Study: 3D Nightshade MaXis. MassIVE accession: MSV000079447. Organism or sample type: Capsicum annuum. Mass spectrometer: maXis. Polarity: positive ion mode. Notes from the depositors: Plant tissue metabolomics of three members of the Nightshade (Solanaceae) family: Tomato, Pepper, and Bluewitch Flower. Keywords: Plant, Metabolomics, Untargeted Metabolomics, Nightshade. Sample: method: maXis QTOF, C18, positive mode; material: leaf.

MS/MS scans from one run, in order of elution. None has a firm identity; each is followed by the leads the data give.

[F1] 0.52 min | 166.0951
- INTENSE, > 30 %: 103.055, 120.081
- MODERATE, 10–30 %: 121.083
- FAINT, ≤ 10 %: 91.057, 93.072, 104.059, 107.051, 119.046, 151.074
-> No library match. Formula: undetermined.

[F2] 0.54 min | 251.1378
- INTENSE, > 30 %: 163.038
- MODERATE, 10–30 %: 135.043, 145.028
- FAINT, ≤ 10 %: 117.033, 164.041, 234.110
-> [M+H]+ of C13H18N2O3, probably Caffeoyl putrescin, NCCCCNC(=O)C=Cc1ccc(O)c(O)c1. Likely class: Cinnamic acids and derivatives.
Assigned peaks: m/z 163.038 C9H7O3+ caffeoyl acylium | m/z 135.043 C8H7O2+ (loss of C5H12N2O) | m/z 117.033 C8H5O+ (loss of C5H14N2O2)
Possible structures for C13H18N2O3 [M+H]+ (probability): Caffeoyl putrescin, NCCCCNC(=O)C=Cc1ccc(O)c(O)c1, p=88% | none of these, p=12%

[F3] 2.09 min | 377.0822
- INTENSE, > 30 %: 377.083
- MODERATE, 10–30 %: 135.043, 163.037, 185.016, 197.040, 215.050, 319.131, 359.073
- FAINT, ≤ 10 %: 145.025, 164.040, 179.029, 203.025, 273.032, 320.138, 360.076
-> Tentative composition C16H18NaO9+. This scan alone may not settle the call.

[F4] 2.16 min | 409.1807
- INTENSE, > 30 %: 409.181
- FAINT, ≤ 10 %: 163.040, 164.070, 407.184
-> Tentative composition C19H30NaO8+. This scan alone may not settle the call.

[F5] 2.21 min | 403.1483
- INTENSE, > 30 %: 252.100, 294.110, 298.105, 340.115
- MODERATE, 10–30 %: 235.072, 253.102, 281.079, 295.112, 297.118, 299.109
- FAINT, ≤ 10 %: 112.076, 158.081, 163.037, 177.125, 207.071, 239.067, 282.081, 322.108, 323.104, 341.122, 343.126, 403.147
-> Tentative composition C20H23N2O7+.
Assigned peaks: m/z 403.147 C20H23N2O7+ precursor | m/z 343.126 C18H19N2O5+ (loss of C2H4O2) | m/z 340.115 C19H18NO5+ (loss of CH5NO2) | m/z 322.108 C19H16NO4+ (loss of CH7NO3) | m/z 298.105 C17H16NO4+ (loss of C3H7NO3) | m/z 294.110 C18H16NO3+ (loss of C2H7NO4) | m/z 281.079 C17H13O4+ (loss of C3H10N2O3) | m/z 252.100 C16H14NO2+ (loss of C4H9NO5) | m/z 239.067 C10H11N2O5+ (loss of C10H12O2) | m/z 235.072 C11H11N2O4+ (loss of C9H12O3) | m/z 163.037 C9H7O3+ | m/z 158.081 C7H12NO3+ | m/z 112.076 C6H10NO+
Possible structures for C20H22N2O7 [M+H]+ (probability): CC(=O)NC(Cc1ccc(O)c(-c2cc(CC(N)C(=O)O)ccc2O)c1)C(=O)O (in silico), p=12% | none of these, p=88%

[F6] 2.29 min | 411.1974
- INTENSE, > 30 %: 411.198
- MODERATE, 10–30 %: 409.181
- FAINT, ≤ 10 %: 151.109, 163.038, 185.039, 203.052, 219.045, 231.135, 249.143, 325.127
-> Tentative composition C19H32NaO8+.

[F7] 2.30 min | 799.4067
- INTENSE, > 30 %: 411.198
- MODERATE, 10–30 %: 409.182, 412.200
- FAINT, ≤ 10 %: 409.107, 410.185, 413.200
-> Tentative composition C38H64NaO16+.

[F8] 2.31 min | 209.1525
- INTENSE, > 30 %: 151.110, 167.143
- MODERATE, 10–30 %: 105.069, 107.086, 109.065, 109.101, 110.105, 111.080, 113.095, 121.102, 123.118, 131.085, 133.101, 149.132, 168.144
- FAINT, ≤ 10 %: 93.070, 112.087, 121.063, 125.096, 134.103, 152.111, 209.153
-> Ion C13H21O2+, likely [M+H]+ of C13H20O2; structure open.
Assigned peaks: m/z 209.153 C13H21O2+ precursor | m/z 167.143 C11H19O+ (loss of C2H2O) | m/z 151.110 C10H15O+ (loss of C3H6O) | m/z 149.132 C11H17+ (loss of C2H4O2) | m/z 133.101 C10H13+ (loss of C3H8O2) | m/z 131.085 C10H11+ (loss of C3H10O2) | m/z 125.096 C8H13O+ (loss of C5H8O) | m/z 121.102 C9H13+ (loss of C4H8O2) | m/z 121.063 C8H9O+ (loss of C5H12O) | m/z 113.095 C7H13O+ (loss of C6H8O) | m/z 111.080 C7H11O+ (loss of C6H10O) | m/z 109.101 C8H13+ (loss of C5H8O2) | m/z 109.065 C7H9O+ (loss of C6H12O) | m/z 107.086 C8H11+ (loss of C5H10O2) | m/z 105.069 C8H9+ (loss of C5H12O2) | m/z 93.070 C7H9+ (loss of C6H12O2)

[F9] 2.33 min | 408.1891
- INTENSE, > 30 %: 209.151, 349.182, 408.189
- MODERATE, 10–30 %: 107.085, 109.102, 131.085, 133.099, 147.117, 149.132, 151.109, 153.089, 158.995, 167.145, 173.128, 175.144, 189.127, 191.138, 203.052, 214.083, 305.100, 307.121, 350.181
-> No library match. Formula: undetermined. By mass alone: 149.132 C11H17+, 147.117 C11H15+, 131.085 C10H11+, 107.085 C8H11+.

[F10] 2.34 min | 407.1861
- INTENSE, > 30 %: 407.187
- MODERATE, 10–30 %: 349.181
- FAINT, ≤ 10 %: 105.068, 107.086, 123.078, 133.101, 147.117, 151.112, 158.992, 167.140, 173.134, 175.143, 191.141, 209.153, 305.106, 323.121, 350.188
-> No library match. Formula: undetermined. By mass alone: 147.117 C11H15+, 133.101 C10H13+, 107.086 C8H11+.

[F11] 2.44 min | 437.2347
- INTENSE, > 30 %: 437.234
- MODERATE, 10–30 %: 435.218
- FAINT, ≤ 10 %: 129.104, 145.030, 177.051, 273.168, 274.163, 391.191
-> Tentative composition C18H38NaO10+. This ion alone may not settle the call.

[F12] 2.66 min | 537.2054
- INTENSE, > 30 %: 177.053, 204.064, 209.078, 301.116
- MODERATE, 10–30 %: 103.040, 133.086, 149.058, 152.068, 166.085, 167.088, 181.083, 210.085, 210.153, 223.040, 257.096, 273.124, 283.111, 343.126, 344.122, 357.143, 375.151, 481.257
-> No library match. Formula: undetermined. Mass differences fit C6H10O5 to 375.151, C6H12O6 to 357.143.

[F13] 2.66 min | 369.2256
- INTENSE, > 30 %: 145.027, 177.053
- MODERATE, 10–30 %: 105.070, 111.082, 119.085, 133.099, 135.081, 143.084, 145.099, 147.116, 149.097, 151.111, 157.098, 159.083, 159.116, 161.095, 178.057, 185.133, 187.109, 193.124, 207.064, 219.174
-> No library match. Formula: undetermined. By mass alone: 159.116 C12H15+, 147.116 C11H15+, 135.081 C9H11O+, 105.070 C8H9+.

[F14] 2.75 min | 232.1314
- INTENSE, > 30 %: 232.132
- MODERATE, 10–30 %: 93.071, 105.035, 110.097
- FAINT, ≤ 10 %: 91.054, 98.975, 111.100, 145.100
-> [M+H]+ of C14H17NO2, probably [(1R,5S)-8-azabicyclo[3.2.1]octan-3-yl] benzoate, O=C(OC1CC2CCC(C1)N2)c1ccccc1. Likely class: Benzene and substituted derivatives.
Assigned peaks: m/z 232.132 C14H18NO2+ precursor | m/z 145.100 C11H13+ (loss of C3H5NO2) | m/z 110.097 C7H12N+ (loss of C7H6O2) | m/z 93.071 C7H9+ (loss of C7H9NO2) | m/z 91.054 C7H7+ (loss of C7H11NO2)
Possible structures for C14H17NO2 [M+H]+ (probability): [(1R,5S)-8-azabicyclo[3.2.1]octan-3-yl] benzoate, O=C(OC1CC2CCC(C1)N2)c1ccccc1, p=70% | none of these, p=30%

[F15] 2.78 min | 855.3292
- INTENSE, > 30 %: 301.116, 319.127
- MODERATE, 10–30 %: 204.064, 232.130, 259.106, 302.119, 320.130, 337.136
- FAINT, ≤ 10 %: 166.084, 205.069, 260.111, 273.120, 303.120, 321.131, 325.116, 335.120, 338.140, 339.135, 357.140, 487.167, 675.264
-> Tentative composition C41H51N4O16+.
Assigned peaks: m/z 325.116 C18H17N2O4+ | m/z 319.127 C16H19N2O5+ | m/z 301.116 C16H17N2O4+ | m/z 259.106 C14H15N2O3+ | m/z 204.064 C11H10NO3+

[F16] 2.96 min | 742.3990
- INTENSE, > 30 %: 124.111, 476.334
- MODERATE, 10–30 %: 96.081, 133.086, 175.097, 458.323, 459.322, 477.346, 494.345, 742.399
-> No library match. Formula: undetermined. By mass alone: 124.111 C8H14N+, 96.081 C6H10N+.

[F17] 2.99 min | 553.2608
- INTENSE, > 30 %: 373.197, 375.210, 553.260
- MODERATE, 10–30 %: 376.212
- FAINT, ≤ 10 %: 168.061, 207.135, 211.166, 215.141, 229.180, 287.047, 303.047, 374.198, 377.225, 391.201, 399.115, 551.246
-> Tentative composition C26H42NaO11+.
Assigned peaks: m/z 553.260 C26H42NaO11+ precursor | m/z 375.210 C20H32NaO5+ (loss of C6H10O6) | m/z 373.197 C20H30NaO5+ (loss of C6H12O6) | m/z 229.180 C13H25O3+ | m/z 211.166 C11H24NaO2+ | m/z 207.135 C11H20NaO2+

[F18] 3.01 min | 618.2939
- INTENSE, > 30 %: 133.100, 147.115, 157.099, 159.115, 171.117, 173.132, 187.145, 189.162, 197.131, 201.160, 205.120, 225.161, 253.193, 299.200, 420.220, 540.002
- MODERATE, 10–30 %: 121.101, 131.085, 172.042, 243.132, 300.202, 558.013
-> Tentative composition C29H48NO11S+.
Assigned peaks: m/z 299.200 C20H27O2+ | m/z 253.193 C19H25+ | m/z 225.161 C17H21+ | m/z 205.120 C13H17O2+ | m/z 197.131 C15H17+ | m/z 189.162 C14H21+ | m/z 173.132 C13H17+ | m/z 172.042 C7H10NO2S+ | m/z 171.117 C13H15+ | m/z 159.115 C12H15+ | m/z 157.099 C12H13+ | m/z 147.115 C11H15+ | m/z 133.100 C10H13+ | m/z 131.085 C10H11+ | m/z 121.101 C9H13+

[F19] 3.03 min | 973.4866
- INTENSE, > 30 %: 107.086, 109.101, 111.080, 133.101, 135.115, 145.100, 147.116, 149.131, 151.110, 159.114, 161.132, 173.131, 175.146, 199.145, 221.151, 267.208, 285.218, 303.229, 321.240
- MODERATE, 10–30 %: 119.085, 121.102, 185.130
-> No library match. Formula: undetermined. By mass alone: 161.132 C12H17+, 133.101 C10H13+, 121.102 C9H13+, 119.085 C9H11+, 109.101 C8H13+, 107.086 C8H11+.

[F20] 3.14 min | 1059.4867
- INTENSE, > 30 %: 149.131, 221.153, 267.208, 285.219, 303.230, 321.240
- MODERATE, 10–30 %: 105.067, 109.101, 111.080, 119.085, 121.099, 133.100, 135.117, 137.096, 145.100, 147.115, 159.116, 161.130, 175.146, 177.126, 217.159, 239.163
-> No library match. Formula: undetermined. By mass alone: 159.116 C12H15+, 145.100 C11H13+, 135.117 C10H15+, 119.085 C9H11+, 109.101 C8H13+.

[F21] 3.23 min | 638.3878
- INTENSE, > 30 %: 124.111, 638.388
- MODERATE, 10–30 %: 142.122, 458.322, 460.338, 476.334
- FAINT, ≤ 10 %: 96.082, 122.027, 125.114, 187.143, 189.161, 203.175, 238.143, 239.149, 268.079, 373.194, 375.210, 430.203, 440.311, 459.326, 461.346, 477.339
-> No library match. Formula: undetermined. Mass differences fit C6H10O5 to 476.334, C6H12O6 to 458.322. By mass alone: 124.111 C8H14N+.

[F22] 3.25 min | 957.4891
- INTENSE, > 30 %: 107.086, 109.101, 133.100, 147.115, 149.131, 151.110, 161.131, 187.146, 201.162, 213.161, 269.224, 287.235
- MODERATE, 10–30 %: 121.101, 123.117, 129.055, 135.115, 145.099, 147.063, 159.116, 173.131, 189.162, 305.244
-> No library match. Formula: undetermined. By mass alone: 123.117 C9H15+, 121.101 C9H13+, 109.101 C8H13+, 107.086 C8H11+.
